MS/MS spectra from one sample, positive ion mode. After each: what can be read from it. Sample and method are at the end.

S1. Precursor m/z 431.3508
151.074 ... 224, 165.053 ... 218, 165.089 ... 111, 167.071 ... 1000 (C9H11O3+), 179.066 ... 132, 191.107 ... 141 (C12H15O2+), 193.084 ... 140, 207.105 ... 179, 221.121 ... 104, 431.352 ... 126 (precursor)
Which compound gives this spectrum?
Ion formula probably C28H47O3+. A better scan would help confirm this. Eluted at 9.2 min.

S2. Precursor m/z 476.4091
151.076 ... 129 (C9H11O2+), 165.055 ... 131 (C9H9O3+), 165.090 ... 70 (C10H13O2+), 167.070 ... 1000 (C9H11O3+), 177.090 ... 99 (C11H13O2+), 193.087 ... 165, 203.113 ... 65, 207.102 ... 212 (C12H15O3+), 221.118 ... 167 (C13H17O3+), 431.353 ... 227 (C28H47O3+ (loss of C2H7N))
Annotation?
Ion formula probably C30H54NO3+. A better scan would help confirm this. Eluted at 9.2 min.

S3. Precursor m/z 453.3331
123.081 ... 79 (C8H11O+), 149.103 ... 53, 151.144 ... 58, 187.037 ... 1000 (C9H8NaO3+), 188.041 ... 210, 195.097 ... 70, 279.137 ... 68, 353.227 ... 55, 377.125 ... 55, 453.339 ... 127 (precursor)
Which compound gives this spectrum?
Ion formula probably C28H46NaO3+. Another ion of the same compound would help confirm this. Eluted at 9.2 min.

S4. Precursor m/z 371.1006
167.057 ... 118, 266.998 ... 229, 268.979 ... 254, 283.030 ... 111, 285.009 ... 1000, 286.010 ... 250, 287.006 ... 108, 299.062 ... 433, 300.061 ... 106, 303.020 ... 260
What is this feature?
Likely siloxane background ion. Eluted at 9.3 min.

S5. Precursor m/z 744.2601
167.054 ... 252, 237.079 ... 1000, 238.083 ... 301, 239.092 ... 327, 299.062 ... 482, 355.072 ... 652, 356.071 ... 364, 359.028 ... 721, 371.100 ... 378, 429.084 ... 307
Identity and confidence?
Likely siloxane background ion. Eluted at 9.3 min.

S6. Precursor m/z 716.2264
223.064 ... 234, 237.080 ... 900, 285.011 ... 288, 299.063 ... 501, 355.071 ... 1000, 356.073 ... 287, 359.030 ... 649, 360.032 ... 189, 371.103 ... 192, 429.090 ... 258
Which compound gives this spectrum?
Likely siloxane background ion. Eluted at 9.3 min.

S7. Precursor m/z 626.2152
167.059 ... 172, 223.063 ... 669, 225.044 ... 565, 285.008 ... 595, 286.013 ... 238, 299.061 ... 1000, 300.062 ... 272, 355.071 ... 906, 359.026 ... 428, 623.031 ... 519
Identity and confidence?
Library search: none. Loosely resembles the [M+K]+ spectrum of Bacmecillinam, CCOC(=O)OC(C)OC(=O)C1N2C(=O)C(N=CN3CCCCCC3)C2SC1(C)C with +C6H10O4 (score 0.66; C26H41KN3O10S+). No confident formula. Eluted at 9.3 min.

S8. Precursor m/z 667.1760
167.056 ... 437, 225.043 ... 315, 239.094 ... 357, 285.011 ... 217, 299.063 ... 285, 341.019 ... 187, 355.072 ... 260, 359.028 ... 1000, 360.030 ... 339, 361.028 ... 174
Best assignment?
Likely siloxane background ion. Eluted at 9.3 min.

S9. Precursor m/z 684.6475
252.268 ... 163 (C17H34N+), 264.267 ... 410 (C18H34N+), 265.252 ... 280 (C18H33O+), 282.278 ... 1000 (C18H36NO+), 283.283 ... 153, 299.063 ... 75, 300.290 ... 541 (C18H38NO2+), 648.633 ... 94, 666.636 ... 349 (C42H84NO4+ (loss of H2O)), 667.637 ... 189
Identity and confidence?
Tentatively the lipid Cer 42:0;O4 (C42H85NO5, [M+H]+). Eluted at 9.4 min.

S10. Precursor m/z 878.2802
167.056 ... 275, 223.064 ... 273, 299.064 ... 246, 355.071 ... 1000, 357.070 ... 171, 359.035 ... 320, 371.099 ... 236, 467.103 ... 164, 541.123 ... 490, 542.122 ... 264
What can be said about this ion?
Likely siloxane background ion. Eluted at 9.4 min.

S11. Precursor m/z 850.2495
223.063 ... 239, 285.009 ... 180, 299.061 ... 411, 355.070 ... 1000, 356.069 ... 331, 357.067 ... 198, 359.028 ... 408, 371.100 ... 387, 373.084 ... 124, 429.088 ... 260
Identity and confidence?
Likely siloxane background ion. Eluted at 9.4 min.

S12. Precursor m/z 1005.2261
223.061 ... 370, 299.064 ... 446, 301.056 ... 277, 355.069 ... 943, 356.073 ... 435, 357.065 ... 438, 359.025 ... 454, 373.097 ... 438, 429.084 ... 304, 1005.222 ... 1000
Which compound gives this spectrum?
Likely siloxane background ion. Eluted at 9.5 min.

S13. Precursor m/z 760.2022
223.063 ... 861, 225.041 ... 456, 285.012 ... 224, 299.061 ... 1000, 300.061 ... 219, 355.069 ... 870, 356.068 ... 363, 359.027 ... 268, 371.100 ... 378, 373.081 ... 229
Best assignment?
Likely siloxane background ion. Eluted at 9.7 min.

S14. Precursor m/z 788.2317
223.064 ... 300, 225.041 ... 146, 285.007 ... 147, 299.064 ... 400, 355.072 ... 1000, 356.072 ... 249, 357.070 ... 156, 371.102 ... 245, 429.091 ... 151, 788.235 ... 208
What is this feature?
Likely siloxane background ion. Eluted at 9.7 min.

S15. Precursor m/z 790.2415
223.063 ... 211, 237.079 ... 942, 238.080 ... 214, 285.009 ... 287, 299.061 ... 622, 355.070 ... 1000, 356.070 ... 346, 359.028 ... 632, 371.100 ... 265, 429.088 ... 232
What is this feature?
Likely siloxane background ion. Eluted at 9.7 min.

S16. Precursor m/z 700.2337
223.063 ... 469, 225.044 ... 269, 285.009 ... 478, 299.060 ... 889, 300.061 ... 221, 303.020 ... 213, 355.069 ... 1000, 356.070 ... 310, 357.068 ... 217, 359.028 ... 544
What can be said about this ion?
Likely siloxane background ion. Eluted at 9.8 min.

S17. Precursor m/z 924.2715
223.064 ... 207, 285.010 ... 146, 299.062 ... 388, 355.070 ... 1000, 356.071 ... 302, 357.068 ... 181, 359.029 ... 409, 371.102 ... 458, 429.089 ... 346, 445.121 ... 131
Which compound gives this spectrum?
Likely siloxane background ion. Eluted at 9.9 min.

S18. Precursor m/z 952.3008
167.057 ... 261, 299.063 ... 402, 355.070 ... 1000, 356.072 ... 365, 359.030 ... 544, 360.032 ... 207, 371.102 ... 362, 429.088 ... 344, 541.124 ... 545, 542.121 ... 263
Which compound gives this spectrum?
Likely siloxane background ion. A better scan would help confirm this. Eluted at 9.9 min.

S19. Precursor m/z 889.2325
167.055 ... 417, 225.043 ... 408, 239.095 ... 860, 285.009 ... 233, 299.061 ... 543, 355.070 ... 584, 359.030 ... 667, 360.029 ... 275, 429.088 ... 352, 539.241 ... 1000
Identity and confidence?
Likely siloxane background ion. Eluted at 9.9 min.

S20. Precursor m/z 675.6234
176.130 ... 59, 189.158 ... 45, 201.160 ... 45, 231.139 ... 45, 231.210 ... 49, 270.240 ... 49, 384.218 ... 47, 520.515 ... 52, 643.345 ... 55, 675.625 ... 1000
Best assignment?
Ion formula probably C42H84NaO4+. Another ion of the same compound would help confirm this. Eluted at 10.0 min.

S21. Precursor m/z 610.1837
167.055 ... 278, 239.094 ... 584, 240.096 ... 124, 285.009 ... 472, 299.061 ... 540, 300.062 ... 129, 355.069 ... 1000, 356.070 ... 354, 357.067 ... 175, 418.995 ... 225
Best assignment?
Likely siloxane background ion. A better scan would help confirm this. Eluted at 10.0 min.

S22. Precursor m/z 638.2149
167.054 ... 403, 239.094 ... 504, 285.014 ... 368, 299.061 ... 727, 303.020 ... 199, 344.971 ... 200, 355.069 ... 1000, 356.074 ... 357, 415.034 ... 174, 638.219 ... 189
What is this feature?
Likely siloxane background ion. A better scan would help confirm this. Eluted at 10.1 min.

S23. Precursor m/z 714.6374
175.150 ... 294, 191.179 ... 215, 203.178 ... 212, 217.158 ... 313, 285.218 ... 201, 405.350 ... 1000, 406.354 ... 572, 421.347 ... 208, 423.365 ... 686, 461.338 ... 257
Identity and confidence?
Ion C46H84NO4+, likely [M+NH4]+ of C46H80O4; structure open. Much of the strong signal is not assigned to this ion. Eluted at 10.1 min.

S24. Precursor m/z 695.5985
175.148 ... 1000 (C13H19+), 176.143 ... 50, 327.263 ... 66, 404.338 ... 82, 421.345 ... 731 (C30H45O+), 422.351 ... 282, 423.354 ... 62, 439.356 ... 71 (C30H47O2+), 674.555 ... 158, 692.564 ... 61
Annotation?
Ion formula C46H79O4+; adduct and structure open. A better scan would help confirm this. Eluted at 10.1 min.

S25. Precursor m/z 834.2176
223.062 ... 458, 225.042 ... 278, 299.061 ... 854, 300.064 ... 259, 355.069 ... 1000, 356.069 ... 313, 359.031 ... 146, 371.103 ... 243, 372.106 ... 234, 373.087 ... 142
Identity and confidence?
Likely siloxane background ion. Eluted at 10.2 min.

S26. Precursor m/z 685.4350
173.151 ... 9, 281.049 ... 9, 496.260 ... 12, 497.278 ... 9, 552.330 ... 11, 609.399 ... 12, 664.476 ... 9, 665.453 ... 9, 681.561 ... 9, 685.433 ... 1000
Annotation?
Ion formula probably C42H63NaO4P+. Another ion of the same compound would help confirm this. Eluted at 10.2 min.

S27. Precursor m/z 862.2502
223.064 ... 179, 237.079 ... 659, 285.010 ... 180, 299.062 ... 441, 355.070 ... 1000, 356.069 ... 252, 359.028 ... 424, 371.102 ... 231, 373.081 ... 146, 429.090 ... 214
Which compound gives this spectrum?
Likely siloxane background ion. Eluted at 10.3 min.

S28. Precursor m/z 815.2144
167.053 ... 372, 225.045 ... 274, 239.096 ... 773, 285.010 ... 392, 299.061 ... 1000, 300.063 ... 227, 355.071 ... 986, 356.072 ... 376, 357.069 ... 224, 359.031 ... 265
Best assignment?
Likely siloxane background ion. Eluted at 10.3 min.

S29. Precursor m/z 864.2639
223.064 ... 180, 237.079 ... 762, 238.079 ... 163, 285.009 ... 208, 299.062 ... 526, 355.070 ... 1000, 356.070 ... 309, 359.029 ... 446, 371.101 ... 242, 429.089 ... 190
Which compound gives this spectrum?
Likely siloxane background ion. Eluted at 10.3 min.

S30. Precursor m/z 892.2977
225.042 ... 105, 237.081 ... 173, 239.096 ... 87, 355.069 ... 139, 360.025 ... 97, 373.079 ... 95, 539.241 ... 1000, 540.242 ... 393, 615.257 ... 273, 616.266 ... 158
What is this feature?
Likely siloxane background ion. A better scan would help confirm this. Eluted at 10.3 min.

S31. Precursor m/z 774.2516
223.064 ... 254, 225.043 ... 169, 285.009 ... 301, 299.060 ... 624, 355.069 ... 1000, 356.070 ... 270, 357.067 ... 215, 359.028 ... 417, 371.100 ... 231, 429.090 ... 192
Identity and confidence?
Likely siloxane background ion. Eluted at 10.3 min.

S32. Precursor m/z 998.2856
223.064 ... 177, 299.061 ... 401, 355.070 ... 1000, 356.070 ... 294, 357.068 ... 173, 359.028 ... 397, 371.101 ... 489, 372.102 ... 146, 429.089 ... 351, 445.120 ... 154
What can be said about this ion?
Likely siloxane background ion. Eluted at 10.4 min.

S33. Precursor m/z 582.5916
281.295 ... 168 (C18H37N2+), 282.279 ... 1000 (C18H36NO+), 283.282 ... 193, 299.305 ... 351 (C18H39N2O+), 300.308 ... 79, 537.531 ... 70, 538.528 ... 24
What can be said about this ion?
Likely N-[2-(hexadecanoylamino)ethyl]octadecanamide, CCCCCCCCCCCCCCCCCC(=O)NCCNC(=O)CCCCCCCCCCCCCCC or a close isomer (C36H72N2O2, [M+NH4]+). Eluted at 10.4 min.
Candidates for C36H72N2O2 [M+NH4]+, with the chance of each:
  N-[2-(hexadecanoylamino)ethyl]octadecanamide, CCCCCCCCCCCCCCCCCC(=O)NCCNC(=O)CCCCCCCCCCCCCCC, p=71%
  not listed, p=29%

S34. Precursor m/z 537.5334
281.293 ... 150 (C18H37N2+), 282.279 ... 1000 (C18H36NO+), 283.281 ... 223, 284.283 ... 32, 299.306 ... 113 (C18H39N2O+)
Annotation?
Tentatively N-[2-(hexadecanoylamino)ethyl]hexadecanamide, CCCCCCCCCCCCCCCC(=O)NCCNC(=O)CCCCCCCCCCCCCCC or a related isomer (C34H68N2O2, [M+H]+). Eluted at 10.4 min.
Candidates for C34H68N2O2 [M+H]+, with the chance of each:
  N-[2-(hexadecanoylamino)ethyl]hexadecanamide, CCCCCCCCCCCCCCCC(=O)NCCNC(=O)CCCCCCCCCCCCCCC, p=68%
  not listed, p=32%

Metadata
MS platform: maXis
Method: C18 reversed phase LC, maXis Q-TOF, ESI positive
Run type: blank
Data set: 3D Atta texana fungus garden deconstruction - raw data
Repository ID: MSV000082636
